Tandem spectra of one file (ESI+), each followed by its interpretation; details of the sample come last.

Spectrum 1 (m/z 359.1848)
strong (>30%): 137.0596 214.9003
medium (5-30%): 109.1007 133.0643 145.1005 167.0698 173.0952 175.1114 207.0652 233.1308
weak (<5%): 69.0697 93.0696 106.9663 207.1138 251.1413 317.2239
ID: Ion C21H27O5+, likely [M+H]+ of C21H26O5; structure open. Estimated probability 0.73.
Ranked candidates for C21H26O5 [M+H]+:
COc1cc(CC(C)C(C)Cc2cc(OC)c3c(c2)OCO3)ccc1O (in silico): 11%
other: 89%
Assigned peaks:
69.0697 C5H9+
109.1007 C8H13+
133.0643 C9H9O+
137.0596 C8H9O2+
145.1005 C11H13+
167.0698 C9H11O3+
173.0952 C12H13O+
175.1114 C12H15O+
207.0652 C11H11O4+

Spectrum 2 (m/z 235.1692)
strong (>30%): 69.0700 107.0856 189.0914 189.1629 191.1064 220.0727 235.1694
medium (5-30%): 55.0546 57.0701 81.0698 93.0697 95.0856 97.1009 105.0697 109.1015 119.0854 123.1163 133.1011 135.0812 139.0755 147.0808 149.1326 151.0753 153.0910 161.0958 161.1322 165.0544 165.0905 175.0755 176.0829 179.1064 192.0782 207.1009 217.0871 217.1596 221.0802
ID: Ion formula C15H23O2+; adduct and structure open. Estimated probability 1.00.
Assigned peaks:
55.0546 C4H7+
57.0701 C4H9+
69.0700 C5H9+
81.0698 C6H9+
93.0697 C7H9+
95.0856 C7H11+
97.1009 C7H13+
105.0697 C8H9+
107.0856 C8H11+
109.1015 C8H13+
119.0854 C9H11+
123.1163 C9H15+
133.1011 C10H13+
135.0812 C9H11O+
139.0755 C8H11O2+ loss of C7H12
147.0808 C10H11O+ loss of C5H12O
149.1326 C11H17+ loss of C4H6O2
151.0753 C9H11O2+ loss of C6H12
153.0910 C9H13O2+ loss of C6H10
161.0958 C11H13O+ loss of C4H10O
161.1322 C12H17+ loss of C3H6O2
165.0905 C10H13O2+ loss of C5H10
179.1064 C11H15O2+ loss of C4H8
189.1629 C14H21+ loss of CH2O2
191.1064 C12H15O2+ loss of C3H8
217.1596 C15H21O+ loss of H2O
235.1694 precursor

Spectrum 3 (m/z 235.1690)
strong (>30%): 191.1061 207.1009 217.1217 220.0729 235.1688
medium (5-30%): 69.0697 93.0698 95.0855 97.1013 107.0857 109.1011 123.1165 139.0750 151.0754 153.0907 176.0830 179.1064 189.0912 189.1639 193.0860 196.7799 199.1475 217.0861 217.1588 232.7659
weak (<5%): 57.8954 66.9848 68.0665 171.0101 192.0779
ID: Ion formula C15H23O2+; adduct and structure open.

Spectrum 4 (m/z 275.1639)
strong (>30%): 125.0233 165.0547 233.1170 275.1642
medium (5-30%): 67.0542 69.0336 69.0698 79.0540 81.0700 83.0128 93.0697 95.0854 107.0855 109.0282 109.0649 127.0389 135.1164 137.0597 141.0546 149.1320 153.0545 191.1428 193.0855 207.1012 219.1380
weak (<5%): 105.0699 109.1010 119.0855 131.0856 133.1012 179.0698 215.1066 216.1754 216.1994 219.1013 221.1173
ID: Ion C17H23O3+, likely [M+H]+ of C17H22O3; structure open. Estimated probability 0.78.
Ranked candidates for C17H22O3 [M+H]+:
Cc1c(O)cc(C2C(C)C=CC3CCCCC32)oc1=O: 26%
CC=CC=CCCCCC=Cc1cc(O)c(C)c(=O)o1: 10%
other: 64%
Assigned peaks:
67.0542 C5H7+
69.0336 C4H5O+
69.0698 C5H9+
79.0540 C6H7+
81.0700 C6H9+
83.0128 C4H3O2+
93.0697 C7H9+
95.0854 C7H11+
107.0855 C8H11+
109.0282 C6H5O2+
109.0649 C7H9O+
125.0233 C6H5O3+
127.0389 C6H7O3+
135.1164 C10H15+
137.0597 C8H9O2+
141.0546 C7H9O3+
149.1320 C11H17+
153.0545 C8H9O3+
165.0547 C9H9O3+
191.1428 C13H19O+ loss of C4H4O2
193.0855 C11H13O3+ loss of C6H10
207.1012 C12H15O3+ loss of C5H8
219.1380 C14H19O2+ loss of C3H4O
233.1170 C14H17O3+ loss of C3H6
275.1642 precursor

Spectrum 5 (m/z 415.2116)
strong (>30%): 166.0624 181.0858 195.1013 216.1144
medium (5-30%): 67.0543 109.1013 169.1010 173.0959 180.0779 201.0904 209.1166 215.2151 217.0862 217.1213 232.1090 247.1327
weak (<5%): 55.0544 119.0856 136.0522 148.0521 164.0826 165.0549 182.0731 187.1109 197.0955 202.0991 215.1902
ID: [M+H-H2O]+ of C24H32O7, probably 3,4-dimethyl-2,5-bis(3,4,5-trimethoxyphenyl)oxolane, COc1cc(C2OC(c3cc(OC)c(OC)c(OC)c3)C(C)C2C)cc(OC)c1OC. Class: Furanoid lignans. Estimated probability 0.80.
Ranked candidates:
3,4-dimethyl-2,5-bis(3,4,5-trimethoxyphenyl)oxolane, COc1cc(C2OC(c3cc(OC)c(OC)c(OC)c3)C(C)C2C)cc(OC)c1OC as [M+H-H2O]+: 80%
Magnoshinin, COc1cc(OC)c(C2c3c(c(OC)cc(OC)c3OC)C=C(C)C2C)cc1OC as [M+H]+: 4%
other: 16%
Assigned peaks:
67.0543 C5H7+
109.1013 C8H13+
166.0624 C9H10O3+•
169.1010 C13H13+
173.0959 C12H13O+
180.0779 C10H12O3+•
181.0858 C10H13O3+
195.1013 C11H15O3+
201.0904 C13H13O2+
209.1166 C12H17O3+
216.1144 C14H16O2+•
217.0862 C13H13O3+
232.1090 C14H16O3+•
247.1327 C15H19O3+

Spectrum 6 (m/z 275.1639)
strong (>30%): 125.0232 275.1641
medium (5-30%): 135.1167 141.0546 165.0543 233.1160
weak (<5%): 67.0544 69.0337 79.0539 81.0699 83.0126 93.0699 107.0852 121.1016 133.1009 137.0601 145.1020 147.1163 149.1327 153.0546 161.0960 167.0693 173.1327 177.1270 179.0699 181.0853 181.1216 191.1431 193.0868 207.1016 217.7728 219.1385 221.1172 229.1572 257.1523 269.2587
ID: Ion C17H23O3+, likely [M+H]+ of C17H22O3; structure open. Estimated probability 0.78.
Ranked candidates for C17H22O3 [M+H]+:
Cc1c(O)cc(C2C(C)C=CC3CCCCC32)oc1=O: 26%
CC=CC=CCCCCC=Cc1cc(O)c(C)c(=O)o1: 10%
other: 64%
Assigned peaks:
81.0699 C6H9+
93.0699 C7H9+
125.0232 C6H5O3+
135.1167 C10H15+
137.0601 C8H9O2+
141.0546 C7H9O3+
149.1327 C11H17+
153.0546 C8H9O3+
165.0543 C9H9O3+
173.1327 C13H17+
181.0853 C10H13O3+ loss of C7H10
191.1431 C13H19O+ loss of C4H4O2
193.0868 C11H13O3+ loss of C6H10
207.1016 C12H15O3+ loss of C5H8
219.1385 C14H19O2+ loss of C3H4O
275.1641 precursor

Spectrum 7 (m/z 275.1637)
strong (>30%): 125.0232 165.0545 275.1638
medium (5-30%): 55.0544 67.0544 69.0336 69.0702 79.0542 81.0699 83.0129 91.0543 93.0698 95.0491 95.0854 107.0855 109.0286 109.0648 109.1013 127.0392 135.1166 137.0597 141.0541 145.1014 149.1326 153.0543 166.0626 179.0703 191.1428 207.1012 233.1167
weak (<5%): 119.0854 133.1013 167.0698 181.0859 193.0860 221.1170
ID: Ion C17H23O3+, likely [M+H]+ of C17H22O3; structure open. Estimated probability 0.79.
Ranked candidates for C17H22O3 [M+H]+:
Cc1c(O)cc(C2C(C)C=CC3CCCCC32)oc1=O: 24%
CC=CC=CCCCCC=Cc1cc(O)c(C)c(=O)o1: 19%
other: 57%
Assigned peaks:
55.0544 C4H7+
67.0544 C5H7+
69.0336 C4H5O+
69.0702 C5H9+
79.0542 C6H7+
81.0699 C6H9+
83.0129 C4H3O2+
91.0543 C7H7+
93.0698 C7H9+
95.0491 C6H7O+
95.0854 C7H11+
107.0855 C8H11+
109.0286 C6H5O2+
109.0648 C7H9O+
109.1013 C8H13+
125.0232 C6H5O3+
127.0392 C6H7O3+
135.1166 C10H15+
137.0597 C8H9O2+
141.0541 C7H9O3+
145.1014 C11H13+
149.1326 C11H17+
153.0543 C8H9O3+
165.0545 C9H9O3+
179.0703 C10H11O3+ loss of C7H12
191.1428 C13H19O+ loss of C4H4O2
207.1012 C12H15O3+ loss of C5H8
233.1167 C14H17O3+ loss of C3H6
275.1638 precursor

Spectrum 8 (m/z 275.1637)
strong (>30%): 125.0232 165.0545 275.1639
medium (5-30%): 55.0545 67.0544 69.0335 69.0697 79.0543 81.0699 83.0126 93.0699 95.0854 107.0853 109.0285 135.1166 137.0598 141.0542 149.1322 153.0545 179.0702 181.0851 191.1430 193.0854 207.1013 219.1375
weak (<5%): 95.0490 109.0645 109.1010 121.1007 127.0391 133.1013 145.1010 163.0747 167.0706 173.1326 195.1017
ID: Ion C17H23O3+, likely [M+H]+ of C17H22O3; structure open. Estimated probability 0.79.
Ranked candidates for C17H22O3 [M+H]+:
Cc1c(O)cc(C2C(C)C=CC3CCCCC32)oc1=O: 24%
CC=CC=CCCCCC=Cc1cc(O)c(C)c(=O)o1: 19%
other: 57%
Assigned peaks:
55.0545 C4H7+
67.0544 C5H7+
69.0335 C4H5O+
69.0697 C5H9+
79.0543 C6H7+
81.0699 C6H9+
83.0126 C4H3O2+
93.0699 C7H9+
95.0490 C6H7O+
95.0854 C7H11+
107.0853 C8H11+
109.0285 C6H5O2+
109.1010 C8H13+
121.1007 C9H13+
125.0232 C6H5O3+
127.0391 C6H7O3+
135.1166 C10H15+
137.0598 C8H9O2+
141.0542 C7H9O3+
145.1010 C11H13+
149.1322 C11H17+
153.0545 C8H9O3+
165.0545 C9H9O3+
173.1326 C13H17+
179.0702 C10H11O3+ loss of C7H12
181.0851 C10H13O3+ loss of C7H10
191.1430 C13H19O+ loss of C4H4O2
193.0854 C11H13O3+ loss of C6H10
207.1013 C12H15O3+ loss of C5H8
219.1375 C14H19O2+ loss of C3H4O
275.1639 precursor

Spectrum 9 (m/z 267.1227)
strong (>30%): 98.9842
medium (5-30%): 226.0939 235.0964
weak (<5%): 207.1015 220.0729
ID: Ion formula C14H19O5+; adduct and structure open. A better scan would help confirm this. Much of the strong signal is not assigned to this ion.

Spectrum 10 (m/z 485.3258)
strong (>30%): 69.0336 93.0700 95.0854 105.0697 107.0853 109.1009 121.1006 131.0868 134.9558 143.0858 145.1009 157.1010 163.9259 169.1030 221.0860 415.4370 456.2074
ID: Ion formula C30H45O5+; adduct and structure open. Class: Prenol lipids. A better scan would help confirm this. Estimated probability 0.98.
Assigned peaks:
69.0336 C4H5O+
93.0700 C7H9+
95.0854 C7H11+
105.0697 C8H9+
107.0853 C8H11+
109.1009 C8H13+
121.1006 C9H13+
143.0858 C11H11+
145.1009 C11H13+
157.1010 C12H13+

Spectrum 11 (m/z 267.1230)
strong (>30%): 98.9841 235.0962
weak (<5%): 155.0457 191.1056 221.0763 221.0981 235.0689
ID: Ion C14H19O5+, likely [M+H]+ of C14H18O5; structure open. A better scan would help confirm this. Estimated probability 0.91.
Assigned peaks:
235.0962 C13H15O4+ loss of CH4O

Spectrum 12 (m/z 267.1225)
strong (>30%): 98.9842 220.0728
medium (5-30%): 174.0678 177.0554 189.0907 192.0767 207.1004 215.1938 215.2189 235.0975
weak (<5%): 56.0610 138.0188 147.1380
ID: Ion formula C14H19O5+; adduct and structure open. A better scan would help confirm this. Much of the strong signal is not assigned to this ion.

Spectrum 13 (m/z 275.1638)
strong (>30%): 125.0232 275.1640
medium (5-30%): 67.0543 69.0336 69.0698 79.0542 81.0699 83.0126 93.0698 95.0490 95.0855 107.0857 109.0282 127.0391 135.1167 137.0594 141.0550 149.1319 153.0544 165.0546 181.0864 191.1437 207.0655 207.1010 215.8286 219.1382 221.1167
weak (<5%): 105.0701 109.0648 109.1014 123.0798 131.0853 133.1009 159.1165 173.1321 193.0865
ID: Ion C17H23O3+, likely [M+H]+ of C17H22O3; structure open. Estimated probability 0.79.
Ranked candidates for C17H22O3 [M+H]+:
Cc1c(O)cc(C2C(C)C=CC3CCCCC32)oc1=O: 24%
CC=CC=CCCCCC=Cc1cc(O)c(C)c(=O)o1: 19%
other: 57%
Assigned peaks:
67.0543 C5H7+
69.0336 C4H5O+
69.0698 C5H9+
79.0542 C6H7+
81.0699 C6H9+
83.0126 C4H3O2+
93.0698 C7H9+
95.0490 C6H7O+
95.0855 C7H11+
107.0857 C8H11+
109.0282 C6H5O2+
109.1014 C8H13+
125.0232 C6H5O3+
127.0391 C6H7O3+
135.1167 C10H15+
137.0594 C8H9O2+
141.0550 C7H9O3+
149.1319 C11H17+
153.0544 C8H9O3+
165.0546 C9H9O3+
181.0864 C10H13O3+ loss of C7H10
191.1437 C13H19O+ loss of C4H4O2
207.1010 C12H15O3+ loss of C5H8
219.1382 C14H19O2+ loss of C3H4O
221.1167 C13H17O3+ loss of C4H6
275.1640 precursor

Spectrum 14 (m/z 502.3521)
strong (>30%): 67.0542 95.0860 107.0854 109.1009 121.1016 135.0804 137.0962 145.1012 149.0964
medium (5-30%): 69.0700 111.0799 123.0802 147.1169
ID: Best ion formula, uncertain: C30H48NO5+. Estimated probability 0.65.
Assigned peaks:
67.0542 C5H7+
69.0700 C5H9+
95.0860 C7H11+
107.0854 C8H11+
109.1009 C8H13+
111.0799 C7H11O+
121.1016 C9H13+
123.0802 C8H11O+
135.0804 C9H11O+
137.0962 C9H13O+
145.1012 C11H13+
147.1169 C11H15+
149.0964 C10H13O+

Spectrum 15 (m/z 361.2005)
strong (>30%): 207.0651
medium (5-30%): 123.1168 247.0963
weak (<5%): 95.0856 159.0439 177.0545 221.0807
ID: [M+H]+ of C21H28O5; best candidate, uncertain: COc1c(C)c2c(c(O)c1CC=C(C)CCCC(C)C(C)=O)C(=O)OC2. Class: Isocoumarans. Estimated probability 0.65.
Ranked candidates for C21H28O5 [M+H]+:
COc1c(C)c2c(c(O)c1CC=C(C)CCCC(C)C(C)=O)C(=O)OC2: 65%
COc1c(C)c2c(c(O)c1CC=C(C)CCC=C(C)CCO)C(=O)OC2: 12%
other: 23%
Assigned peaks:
95.0856 C7H11+
123.1168 C9H15+
207.0651 C11H11O4+
247.0963 C14H15O4+

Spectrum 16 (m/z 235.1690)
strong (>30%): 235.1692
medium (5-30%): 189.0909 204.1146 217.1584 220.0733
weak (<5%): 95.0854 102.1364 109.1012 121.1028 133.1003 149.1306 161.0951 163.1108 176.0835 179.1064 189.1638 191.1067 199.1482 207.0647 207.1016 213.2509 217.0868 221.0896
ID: Ion C15H23O2+, likely [M+H]+ of C15H22O2; structure open. Estimated probability 0.94.
Ranked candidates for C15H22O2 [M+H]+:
Valerenic acid, CC(=CC1CCC(C)C2CCC(C)=C12)C(=O)O: 25%
other: 75%
Assigned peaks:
95.0854 C7H11+
109.1012 C8H13+
133.1003 C10H13+
161.0951 C11H13O+ loss of C4H10O
163.1108 C11H15O+ loss of C4H8O
179.1064 C11H15O2+ loss of C4H8
189.1638 C14H21+ loss of CH2O2
191.1067 C12H15O2+ loss of C3H8
199.1482 C15H19+ loss of 2 H2O
217.1584 C15H21O+ loss of H2O
235.1692 precursor
